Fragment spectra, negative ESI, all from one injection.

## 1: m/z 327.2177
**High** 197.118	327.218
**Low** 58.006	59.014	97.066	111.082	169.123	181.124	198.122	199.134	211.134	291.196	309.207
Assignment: C18H31O5-; most likely C18H32O5 as [M-H]-. No structure assigned. Confidence 0.99. CE 27.5.
Annotated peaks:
59.014 = C2H3O2-
97.066 = C6H9O-
111.082 = C7H11O-
169.123 = C10H17O2-
181.124 = C11H17O2-
197.118 = C11H17O3-
199.134 = C11H19O3-
211.134 = C12H19O3-
291.196 = C18H27O3- (2 H2O lost)
309.207 = C18H29O4- (H2O lost)
327.218 = precursor

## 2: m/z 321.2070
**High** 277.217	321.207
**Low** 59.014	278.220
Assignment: C19H29O4-; most likely C19H30O4 as [M-H]-. No structure assigned. Confidence 0.90. CE 27.5.
Annotated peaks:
59.014 = C2H3O2-
277.217 = C18H29O2- (CO2 lost)
321.207 = precursor
Chance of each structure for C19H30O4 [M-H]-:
0.05 CC12CCCC1C1CCC(CC(=O)O)C(C)(CC(=O)O)C1CC2
0.04 CCCCCc1cc(CCC)c(OC(=O)O)c(O)c1CCCC
0.04 CCCCCc1cc(OC(=O)O)c(O)c(CCC)c1CCCC
0.04 CCCCCc1cc(CCCC)c(OC(=O)O)c(O)c1CCC
0.04 (6-hexyl-2-hydroxy-3,4-dipropylphenyl) hydrogen carbonate, CCCCCCc1cc(CCC)c(CCC)c(O)c1OC(=O)O
0.79 not listed

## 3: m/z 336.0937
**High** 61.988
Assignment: Tentative composition C12H18NO10-. Confidence 0.55. CE 27.5.

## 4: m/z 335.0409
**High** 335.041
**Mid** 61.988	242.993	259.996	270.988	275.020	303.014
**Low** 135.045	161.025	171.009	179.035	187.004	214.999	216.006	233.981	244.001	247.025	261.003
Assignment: The ion is C15H11O9-. Confidence 1.00. CE 27.5.
Annotated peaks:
135.045 = C8H7O2-
161.025 = C9H5O3-
179.035 = C9H7O4-
247.025 = C12H7O6- (C3H4O3 lost)
275.020 = C13H7O7- (C2H4O2 lost)
335.041 = precursor

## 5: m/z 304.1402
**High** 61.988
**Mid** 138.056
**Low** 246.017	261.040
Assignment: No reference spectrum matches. Tentative formulas, best first: C13H22NO7- 0.62. By mass alone: 138.056 C7H8NO2-. CE 27.5.

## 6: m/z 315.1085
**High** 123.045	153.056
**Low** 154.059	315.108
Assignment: [M-H]- of C14H20O8; a weak lead is Cimidahurinine, OCCc1ccc(O)c(OC2OC(CO)C(O)C(O)C2O)c1 or something close to it. Confidence 0.51. CE 27.5.
Annotated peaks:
123.045 = C7H7O2-
153.056 = C8H9O3-
315.108 = precursor
Chance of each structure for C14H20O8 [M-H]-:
0.10 2-Hydroxy-4-(2-hydroxyethyl)phenyl-beta-D-glucopyranoside, OCCc1ccc(OC2OC(CO)C(O)C(O)C2O)c(O)c1
0.05 Cimidahurinine, OCCc1ccc(O)c(OC2OC(CO)C(O)C(O)C2O)c1
0.85 not listed

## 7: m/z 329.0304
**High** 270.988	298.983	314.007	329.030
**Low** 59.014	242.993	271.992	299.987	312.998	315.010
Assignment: [M-H]- of C16H10O8; a weak lead is 3,4'-Di-O-methylellagic acid, COc1cc2c(=O)oc3c(OC)c(O)cc4c(=O)oc(c1O)c2c34 or something close to it. Confidence 0.52. CE 27.5.
Chance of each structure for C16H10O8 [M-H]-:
0.08 COc1c(O)cc2c(=O)oc3c(OC)c(O)cc4c(=O)oc1c2c34
0.07 3,4'-Di-O-methylellagic acid, COc1cc2c(=O)oc3c(OC)c(O)cc4c(=O)oc(c1O)c2c34
0.06 2,3-Di-O-methylellagic acid, COc1cc2c(=O)oc3c(O)c(O)cc4c(=O)oc(c1OC)c2c34
0.03 4,4'-Di-O-methylellagic acid, COc1cc2c(=O)oc3c(O)c(OC)cc4c(=O)oc(c1O)c2c34
0.76 not listed

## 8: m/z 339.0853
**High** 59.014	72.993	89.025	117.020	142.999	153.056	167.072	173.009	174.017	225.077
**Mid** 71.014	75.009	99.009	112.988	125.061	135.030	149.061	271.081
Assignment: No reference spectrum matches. Tentative formulas, best first: C12H20O9P- 0.40. By mass alone: 153.056 C8H9O3-, 142.999 C5H3O5-, 125.061 C7H9O2-, 117.020 C4H5O4-, 99.009 C4H3O3-, 89.025 C3H5O3-, 75.009 C2H3O3-, 72.993 C2HO3-, 71.014 C3H3O2-, 59.014 C2H3O2-. Commonly read as 89.025 (lactate), though other structures fit. CE 27.5.

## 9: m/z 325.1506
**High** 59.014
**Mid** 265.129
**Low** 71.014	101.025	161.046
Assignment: C13H25O9-; most likely C11H22O7 as [M+CH3COO]-. No structure assigned. Confidence 0.86. CE 27.5.
Annotated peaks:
59.014 = C2H3O2-
71.014 = C3H3O2-
101.025 = C4H5O3-
161.046 = C6H9O5-
265.129 = C11H21O7- (C2H4O2 lost)

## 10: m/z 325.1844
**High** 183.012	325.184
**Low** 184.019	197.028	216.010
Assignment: [M-H]- of C18H30O3S; a weak lead is 4-dodecan-6-ylbenzenesulfonic acid, CCCCCCC(CCCCC)c1ccc(S(=O)(=O)O)cc1 or something close to it. Likely class: Benzene and substituted derivatives. Confidence 0.52. CE 27.5.
Annotated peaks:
183.012 = C8H7O3S-
197.028 = C9H9O3S-
325.184 = precursor
Chance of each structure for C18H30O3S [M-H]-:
0.30 4-dodecan-3-ylbenzenesulfonic acid, CCCCCCCCCC(CC)c1ccc(S(=O)(=O)O)cc1
0.09 4-dodecan-2-ylbenzenesulfonic acid, CCCCCCCCCCC(C)c1ccc(S(=O)(=O)O)cc1
0.03 4-dodecan-6-ylbenzenesulfonic acid, CCCCCCC(CCCCC)c1ccc(S(=O)(=O)O)cc1
0.03 4-(4,6,8-trimethylnonan-3-yl)benzenesulfonic acid, CCC(c1ccc(S(=O)(=O)O)cc1)C(C)CC(C)CC(C)C
0.55 not listed

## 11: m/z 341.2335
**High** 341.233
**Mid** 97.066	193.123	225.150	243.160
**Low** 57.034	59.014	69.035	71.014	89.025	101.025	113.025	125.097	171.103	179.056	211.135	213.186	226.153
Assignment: Tentatively the lipid FA 18:2;O3 methyl ester (C19H34O5, [M-H]-). Confidence 0.56. CE 27.5.
Annotated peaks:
57.034 = C3H5O-
59.014 = C2H3O2-
69.035 = C4H5O-
71.014 = C3H3O2-
89.025 = C3H5O3-
97.066 = C6H9O-
101.025 = C4H5O3-
113.025 = C5H5O3-
125.097 = C8H13O-
171.103 = C9H15O3-
193.123 = C12H17O2-
211.135 = C12H19O3-
213.186 = C13H25O2-
225.150 = C13H21O3-
243.160 = C13H23O4- (C6H10O lost)
341.233 = precursor

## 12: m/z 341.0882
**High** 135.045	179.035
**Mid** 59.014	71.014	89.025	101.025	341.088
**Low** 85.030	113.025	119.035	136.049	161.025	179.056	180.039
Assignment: Likely Caffeic acid 3-glucoside, O=C(O)C=Cc1ccc(O)c(OC2OC(CO)C(O)C(O)C2O)c1 or a close isomer (C15H18O9, [M-H]-). Likely class: Organooxygen compounds. Confidence 0.84. CE 27.5.
Annotated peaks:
59.014 = C2H3O2-
71.014 = C3H3O2-
89.025 = C3H5O3-
101.025 = C4H5O3-
113.025 = C5H5O3-
119.035 = C4H7O4-
135.045 = C8H7O2-
179.035 = C9H7O4-
179.056 = C6H11O6-
341.088 = precursor
Chance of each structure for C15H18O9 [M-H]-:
0.10 Glucocaffeic acid, O=C(O)C=Cc1ccc(OC2OC(CO)C(O)C(O)C2O)c(O)c1
0.10 Caffeic acid hexoside, O=C(C=Cc1ccc(O)c(O)c1)OC1OC(CO)C(O)C(O)C1O
0.06 Caffeic acid 3-glucoside, O=C(O)C=Cc1ccc(O)c(OC2OC(CO)C(O)C(O)C2O)c1
0.74 not listed

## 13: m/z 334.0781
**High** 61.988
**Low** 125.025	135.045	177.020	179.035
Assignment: Tentative composition C12H16NO10-. Confidence 0.54. CE 27.5.
Annotated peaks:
125.025 = C6H5O3-
135.045 = C8H7O2-
177.020 = C9H5O4-
179.035 = C9H7O4-

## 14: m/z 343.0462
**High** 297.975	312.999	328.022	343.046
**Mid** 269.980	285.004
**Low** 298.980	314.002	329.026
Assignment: [M-H]- of C17H12O8; best candidate, uncertain: COc1cc2c(=O)oc3c(OC)c(O)cc4c(=O)oc(c1OC)c2c34. Confidence 0.60. CE 27.5.
Chance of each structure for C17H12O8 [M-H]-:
0.60 COc1cc2c(=O)oc3c(OC)c(O)cc4c(=O)oc(c1OC)c2c34
0.06 COc1cc2oc(=O)c3c(OC)c(O)cc4oc(=O)c(c1OC)c2c43
0.05 COc1c(OC)c2oc(=O)c3cc(O)c(O)c4oc(=O)c(c1C)c2c43
0.03 COc1cc2c(=O)oc3c(OC)c(OC)cc4c(=O)oc(c1O)c2c34
0.26 not listed

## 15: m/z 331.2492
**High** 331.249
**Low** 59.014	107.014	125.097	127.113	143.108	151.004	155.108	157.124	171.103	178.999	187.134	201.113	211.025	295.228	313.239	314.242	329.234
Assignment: C18H35O5-; most likely C18H36O5 as [M-H]-. No structure assigned. Confidence 0.97. CE 27.5.
Annotated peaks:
59.014 = C2H3O2-
125.097 = C8H13O-
127.113 = C8H15O-
143.108 = C8H15O2-
155.108 = C9H15O2-
157.124 = C9H17O2-
171.103 = C9H15O3-
187.134 = C10H19O3-
201.113 = C10H17O4-
295.228 = C18H31O3- (2 H2O lost)
313.239 = C18H33O4- (H2O lost)
331.249 = precursor
Chance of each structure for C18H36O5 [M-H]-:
0.30 Isophloionolic acid, O=C(O)CCCCCCCC(O)C(O)CCCCCCCCO
0.19 9,10,11-trihydroxyoctadecanoic acid, CCCCCCCC(O)C(O)C(O)CCCCCCCC(=O)O
0.03 9,10,13-trihydroxystearic acid, CCCCCC(O)CCC(O)C(O)CCCCCCCC(=O)O
0.48 not listed

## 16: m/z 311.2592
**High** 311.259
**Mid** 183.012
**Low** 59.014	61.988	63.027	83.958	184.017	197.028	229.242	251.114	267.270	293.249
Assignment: C19H35O3-; most likely C19H36O3 as [M-H]-. No structure assigned. CE 27.5.

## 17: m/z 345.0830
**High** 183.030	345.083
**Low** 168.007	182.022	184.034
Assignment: [M-H]- of C14H18O10; a weak lead is COC(=O)c1cc(O)c(O)c(OC2OC(CO)C(O)C(O)C2O)c1 or something close to it. Confidence 0.52. CE 27.5.
Annotated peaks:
183.030 = C8H7O5-
345.083 = precursor

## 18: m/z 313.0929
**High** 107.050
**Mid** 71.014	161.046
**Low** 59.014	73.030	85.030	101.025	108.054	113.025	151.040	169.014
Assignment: [M-H]- of C14H18O8; a weak lead is O=C(O)Cc1ccc(OC2OC(CO)C(O)C(O)C2O)cc1 or something close to it. Confidence 0.51. CE 27.5.
Annotated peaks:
71.014 = C3H3O2-
73.030 = C3H5O2-
85.030 = C4H5O2-
101.025 = C4H5O3-
107.050 = C7H7O-
113.025 = C5H5O3-
151.040 = C8H7O3-
161.046 = C6H9O5-
Chance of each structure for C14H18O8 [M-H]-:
0.26 O=C(O)Cc1ccc(OC2OC(CO)C(O)C(O)C2O)cc1
0.74 not listed

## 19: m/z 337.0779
**High** 59.014	337.078
**Mid** 71.014	85.030	89.024	101.025	113.025	113.996	163.040	174.017	205.051	249.040	277.057
**Low** 99.009	115.004	157.015	175.025	193.014
Assignment: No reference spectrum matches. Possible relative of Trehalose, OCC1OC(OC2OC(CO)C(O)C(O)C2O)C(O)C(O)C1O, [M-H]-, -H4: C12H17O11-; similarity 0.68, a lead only. Tentative formulas, best first: C12H17O11- 0.58; C13H21O6S2- 0.37. Top candidate: [M-H]- of C12H18O11. If C12H17O11-: assigned ions: 277.057 C10H13O9-, 205.051 C11H9O4-, 193.014 C9H5O5-, 175.025 C6H7O6-, 163.040 C9H7O3-, 157.015 C6H5O5-, 115.004 C4H3O4-, 113.025 C5H5O3-, 101.025 C4H5O3-, 99.009 C4H3O3-, 89.024 C3H5O3-, 85.030 C4H5O2-, 71.014 C3H3O2-, 59.014 C2H3O2-. Mass differences fit C2H4O2 to 277.057, C6H10O5 to 175.025, C6H12O6 to 157.015. CE 27.5.

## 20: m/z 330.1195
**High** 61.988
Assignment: Tentative composition C14H20NO8-. Confidence 0.54. CE 27.5.

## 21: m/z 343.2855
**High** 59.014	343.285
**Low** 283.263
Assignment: C20H39O4-; most likely C20H40O4 as [M-H]-. No structure assigned. Confidence 0.86. CE 27.5.
Annotated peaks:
59.014 = C2H3O2-
343.285 = precursor

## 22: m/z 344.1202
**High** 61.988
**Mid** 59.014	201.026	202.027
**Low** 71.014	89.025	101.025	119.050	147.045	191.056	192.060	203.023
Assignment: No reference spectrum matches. Tentative formulas, best first: C12H26NO6S2- 0.34; C11H22NO11- 0.14. By mass alone: 89.025 C3H5O3-, 71.014 C3H3O2-, 59.014 C2H3O2-. CE 27.5.

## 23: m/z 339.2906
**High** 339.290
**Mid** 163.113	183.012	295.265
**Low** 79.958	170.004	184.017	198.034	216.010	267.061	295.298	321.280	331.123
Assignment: Tentative composition C21H39O3-. Confidence 0.81. CE 27.5.
Annotated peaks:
163.113 = C11H15O-
295.265 = C19H35O2- (C2H4O lost)
321.280 = C21H37O2- (H2O lost)
339.290 = precursor

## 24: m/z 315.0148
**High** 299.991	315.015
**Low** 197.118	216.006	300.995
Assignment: [M-H]- of C15H8O8; a weak lead is 3-O-methylellagic acid, COc1c(O)cc2c(=O)oc3c(O)c(O)cc4c(=O)oc1c2c34 or something close to it. Confidence 0.51. CE 27.5.
Chance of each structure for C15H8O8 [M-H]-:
0.28 3-O-methylellagic acid, COc1c(O)cc2c(=O)oc3c(O)c(O)cc4c(=O)oc1c2c34
0.11 COc1cc2c(=O)oc3c(O)c(O)cc4c(=O)oc(c1O)c2c34
0.07 COc1c(O)cc2oc(=O)c3cc(O)c(O)c4oc(=O)c1c2c43 (in silico)
0.54 not listed

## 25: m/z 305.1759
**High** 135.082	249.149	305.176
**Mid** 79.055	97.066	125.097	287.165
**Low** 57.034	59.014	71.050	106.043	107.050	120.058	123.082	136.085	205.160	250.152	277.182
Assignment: Tentatively the lipid FA 18:5;O2 (C18H26O4, [M-H]-). Confidence 0.51. CE 27.5.
Annotated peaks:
59.014 = C2H3O2-
71.050 = C4H7O-
79.055 = C6H7-
97.066 = C6H9O-
123.082 = C8H11O-
125.097 = C8H13O-
135.082 = C9H11O-
205.160 = C14H21O-
249.149 = C15H21O3- (C3H4O lost)
277.182 = C17H25O3- (CO lost)
287.165 = C18H23O3- (H2O lost)
305.176 = precursor

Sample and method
Species named by the depositors: Quercus aliena var. acutiserrata
Instrument: Q Exactive
Title: Reference metabolome of Quercus aliena var. acutiserrata, several tissues, redundant spectra removed
